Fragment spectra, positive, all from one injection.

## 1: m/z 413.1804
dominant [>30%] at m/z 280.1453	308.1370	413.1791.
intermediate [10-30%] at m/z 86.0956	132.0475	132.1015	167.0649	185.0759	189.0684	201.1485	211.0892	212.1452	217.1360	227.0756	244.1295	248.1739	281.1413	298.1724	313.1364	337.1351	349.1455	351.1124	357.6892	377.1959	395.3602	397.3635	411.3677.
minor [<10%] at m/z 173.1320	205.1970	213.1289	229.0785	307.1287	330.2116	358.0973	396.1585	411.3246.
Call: Losses from the precursor: C5H8O4 to 281.1413. Fragments with one fitting formula: 86.0956 C5H12N+. tR 276 s.

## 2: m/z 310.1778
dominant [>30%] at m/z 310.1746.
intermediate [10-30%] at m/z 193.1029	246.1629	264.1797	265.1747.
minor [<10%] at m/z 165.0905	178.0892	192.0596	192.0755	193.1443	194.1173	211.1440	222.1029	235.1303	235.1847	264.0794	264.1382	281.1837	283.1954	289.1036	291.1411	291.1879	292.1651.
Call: Tentative formulas, best first: C13H29NO5P+, score 0.65. If right, neutral C13H28NO5P, [M+H]+. Under C13H29NO5P+: assigned ions: 292.1651 C13H27NO4P+, 264.1382 C11H23NO4P+, 211.1440 C9H24O3P+, 194.1173 C11H16NO2+, 165.0905 C10H13O2+. Losses from the precursor: H2O to 292.1651, C2H6O to 264.1382, CH2O2 + H2O to 246.1629. tR 262 s.

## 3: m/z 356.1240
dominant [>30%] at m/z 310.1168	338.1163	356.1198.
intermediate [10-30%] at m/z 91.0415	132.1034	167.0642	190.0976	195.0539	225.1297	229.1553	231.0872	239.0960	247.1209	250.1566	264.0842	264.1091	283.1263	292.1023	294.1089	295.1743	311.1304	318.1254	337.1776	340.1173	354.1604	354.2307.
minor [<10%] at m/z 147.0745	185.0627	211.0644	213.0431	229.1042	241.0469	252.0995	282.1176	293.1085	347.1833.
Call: Losses from the precursor: H2O to 338.1163, CH2O2 to 310.1168. Fragments with one fitting formula: 147.0745 C5H11N2O3+, 132.1034 C6H14NO2+. tR 262 s.

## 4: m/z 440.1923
dominant [>30%] at m/z 280.1404 [C12H18N5O3+ (loss of C10H8O2)]	308.1393 [C18H18N3O2+ (loss of C4H8N2O3)].
intermediate [10-30%] at m/z 167.0627	213.0635	229.1580 [C16H21O+]	281.1461	309.1399	440.1911 [C22H26N5O5+ (precursor)].
minor [<10%] at m/z 89.0711 [C3H9N2O+]	116.0684	168.0655	169.1363	185.0699 [C11H9N2O+]	191.1755	194.0498	194.0787	195.0613	197.0738	205.1409	211.1432 [C11H19N2O2+]	214.0339	214.0700	218.1010	226.1211	232.0518	244.1258	245.0065	256.0591 [C14H10NO4+ (loss of C8H16N4O)]	256.1202	264.0820	280.0003	282.1485	285.1669	291.1996	308.0951	315.1875.
Call: Likely formula C22H25N5O5 ([M+H]+, ion C22H26N5O5+). This scan alone may not settle the call. tR 267 s.
Chance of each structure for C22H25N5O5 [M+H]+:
CC(C)CC(NC(=O)c1cc2c(cn1)[nH]c1ccccc12)C(=O)NC(CC(N)=O)C(=O)O (in silico) (13%)
other (87%)

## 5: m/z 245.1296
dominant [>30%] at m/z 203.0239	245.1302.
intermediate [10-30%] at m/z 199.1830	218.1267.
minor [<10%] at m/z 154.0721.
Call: Best ion formula, uncertain: C14H17N2O2+. This scan alone may not settle the call. tR 276 s.

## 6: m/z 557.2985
dominant [>30%] at m/z 263.1369	295.1653	360.1902 [C19H26N3O4+ (loss of C10H15NO3)]	554.3381.
intermediate [10-30%] at m/z 116.0698 [C5H10NO2+]	117.0731	147.0815 [C10H11O+]	158.1254	202.0770	206.1028 [C8H16NO5+]	209.1252 [C6H17N4O4+]	216.1435	227.1181 [C14H15N2O+]	229.1576 [C16H21O+]	234.0767 [C12H12NO4+]	245.1160 [C15H17O3+]	293.1790	298.0851	311.1395 [C18H19N2O3+]	312.1175 [C13H18N3O6+]	313.1245 [C15H21O7+]	326.2051 [C16H28N3O4+]	345.2113 [C15H29N4O5+]	360.0974	361.1974	392.2098	519.0058	527.2482 [C27H35N4O7+ (loss of C2H6)]	557.3032.
minor [<10%] at m/z 263.0999	308.1314	314.1660	398.0849	405.6893	511.2800	539.2849 [C29H39N4O6+ (loss of H2O)].
Call: Best ion formula, uncertain: C29H41N4O7+. This scan alone may not settle the call. tR 273 s.

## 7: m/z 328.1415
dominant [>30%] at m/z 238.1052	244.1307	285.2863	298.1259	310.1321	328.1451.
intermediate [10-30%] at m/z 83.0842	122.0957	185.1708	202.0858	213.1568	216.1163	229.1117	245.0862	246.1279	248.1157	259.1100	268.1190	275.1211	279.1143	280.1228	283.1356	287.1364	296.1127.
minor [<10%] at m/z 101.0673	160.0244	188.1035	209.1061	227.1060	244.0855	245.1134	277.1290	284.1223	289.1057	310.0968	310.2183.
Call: Tentative formulas, best first: C18H19FN3O2+, score 0.80. If right, neutral C18H18FN3O2, [M+H]+. Under C18H19FN3O2+: fragment formulas: 310.1321 C18H17FN3O+, 284.1223 C16H15FN3O+, 280.1228 C17H15FN3+, 279.1143 C17H15N2O2+, 275.1211 C15H16FN2O2+, 248.1157 C16H14N3+, 244.1307 C15H18NO2+, 238.1052 C16H13FN+, 229.1117 C14H14FN2+, 227.1060 C15H15O2+, 202.0858 C12H12NO2+, 83.0842 C6H11+. Losses from the precursor: H2O to 310.1321, C2H4O2 to 268.1190. tR 276 s.

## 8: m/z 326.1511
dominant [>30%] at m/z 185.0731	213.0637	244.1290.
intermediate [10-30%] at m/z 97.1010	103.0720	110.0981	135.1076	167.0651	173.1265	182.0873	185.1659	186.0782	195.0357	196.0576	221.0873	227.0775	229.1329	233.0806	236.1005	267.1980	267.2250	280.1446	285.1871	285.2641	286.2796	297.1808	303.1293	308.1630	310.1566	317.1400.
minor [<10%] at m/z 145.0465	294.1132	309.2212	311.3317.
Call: Losses from the precursor: CH2O2 to 280.1446. Fragments with one fitting formula: 110.0981 C7H12N+, 97.1010 C7H13+. tR 262 s.

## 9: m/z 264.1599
dominant [>30%] at m/z 120.0816 [C8H10N+ (loss of C7H12O3)]	166.0866 [C9H12NO2+ (loss of C6H10O)].
intermediate [10-30%] at m/z 246.1485 [C15H20NO2+ (loss of H2O)]	264.1568 [C15H22NO3+ (precursor)].
minor [<10%] at m/z 99.0491	103.0556 [C8H7+ (loss of C7H15NO3)]	166.0219	167.0838 [C13H11+ (loss of C2H11NO3)]	218.1471	247.1412.
Call: [M+H]+ of C15H21NO3; best candidate, uncertain: Phe-C6:0, CCCCCC(=O)NC(Cc1ccccc1)C(=O)O. tR 259 s.
Chance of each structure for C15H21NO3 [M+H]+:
Phe-C6:0, CCCCCC(=O)NC(Cc1ccccc1)C(=O)O (62%)
2-(4-methylpentanoylamino)-3-phenylpropanoic acid, CC(C)CCC(=O)NC(Cc1ccccc1)C(=O)O (7%)
other (31%)

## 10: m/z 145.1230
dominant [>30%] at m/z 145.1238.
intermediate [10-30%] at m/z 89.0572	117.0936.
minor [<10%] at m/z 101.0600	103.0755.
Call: Ion formula C8H17O2+; adduct and structure open. This scan alone may not settle the call. tR 277 s.

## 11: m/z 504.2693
dominant [>30%] at m/z 229.1532 [C11H21N2O3+].
intermediate [10-30%] at m/z 86.1004	116.0702 [C5H10NO2+]	183.1481 [C10H19N2O+]	230.1568	361.2264 [C24H29N2O+ (loss of C2H9NO6)]	373.1799 [C25H25O3+ (loss of CH13N3O4)].
minor [<10%] at m/z 120.0615	147.0622	189.1403 [C12H17N2+]	192.0543	211.1478 [C16H19+]	218.0830	229.1046	230.0446 [C12H8NO4+]	237.1211 [C12H17N2O3+]	243.1319 [C11H19N2O4+]	253.1404	259.1450	273.1634 [C21H21+]	279.1071	286.1967	288.0702	297.1662	301.1624 [C15H25O6+]	313.1827	315.0181	342.2172 [C20H28N3O2+ (loss of C6H10O5)]	343.1528	370.1768	374.1733	375.1860	380.1923	385.1965	394.2325	486.2077.
Call: Best ion formula, uncertain: C26H38N3O7+. tR 261 s.

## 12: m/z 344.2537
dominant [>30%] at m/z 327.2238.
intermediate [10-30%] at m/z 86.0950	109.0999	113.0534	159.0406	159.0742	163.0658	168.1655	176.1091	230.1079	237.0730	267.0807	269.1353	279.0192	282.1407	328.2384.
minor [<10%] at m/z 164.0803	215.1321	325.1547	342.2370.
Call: Tentative formulas, best first: C17H34N3O4+, score 0.76. If right, neutral C17H33N3O4, [M+H]+. Under C17H34N3O4+: peaks explained: 327.2238 C17H31N2O4+, 164.0803 C8H10N3O+, 159.0406 C5H7N2O4+, 109.0999 C8H13+, 86.0950 C5H12N+. tR 272 s.

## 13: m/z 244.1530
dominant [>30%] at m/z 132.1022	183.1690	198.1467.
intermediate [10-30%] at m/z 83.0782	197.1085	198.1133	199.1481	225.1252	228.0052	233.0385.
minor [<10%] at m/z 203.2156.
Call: Best ion formula, uncertain: C12H22NO4+. tR 270 s.

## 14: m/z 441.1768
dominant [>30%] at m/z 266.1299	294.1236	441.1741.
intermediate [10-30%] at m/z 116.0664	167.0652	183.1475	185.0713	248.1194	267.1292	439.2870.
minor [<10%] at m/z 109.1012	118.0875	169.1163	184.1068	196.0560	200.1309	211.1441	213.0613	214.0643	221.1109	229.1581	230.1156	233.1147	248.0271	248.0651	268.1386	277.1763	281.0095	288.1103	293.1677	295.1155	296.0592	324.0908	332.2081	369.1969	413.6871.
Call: Tentative formulas, best first: C22H25N4O6+, score 0.12. Fragments with one fitting formula: 118.0875 C5H12NO2+. tR 263 s.

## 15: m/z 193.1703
dominant [>30%] at m/z 193.1701 [C12H21N2+ (precursor)].
intermediate [10-30%] at m/z 137.1064 [C8H13N2+ (loss of C4H8)].
minor [<10%] at m/z 116.1091	123.0677	133.0852	136.1002	178.1455.
Call: Best ion formula, uncertain: C12H21N2+. This scan alone may not settle the call. tR 279 s.

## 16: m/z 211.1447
dominant [>30%] at m/z 211.1424 [C11H19N2O2+ (precursor)].
intermediate [10-30%] at m/z 183.1495 [C10H19N2O+ (loss of CO)].
minor [<10%] at m/z 86.0953 [C5H12N+ (loss of C6H7NO2)]	116.0023	154.0720	166.1267	175.1457	184.1535	193.0799	193.1613	194.0402.
Call: Best ion formula, uncertain: C11H19N2O2+. Likely class: Carboxylic acids and derivatives. tR 279 s.
Chance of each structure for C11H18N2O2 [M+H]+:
Cyclo(proline-leucine), CC(C)CC1NC(=O)C2CCCN2C1=O (35%)
other (65%)

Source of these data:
Organism or sample type: Staphylococcus epidermidis
MS platform: maXis
Extract: methanol
Material: bacterial culture supernatant extract
Setting: healthy human skin isolate
Medium: Tryptic Soy Broth
Data set: Staphylococcus healthy skin isolates
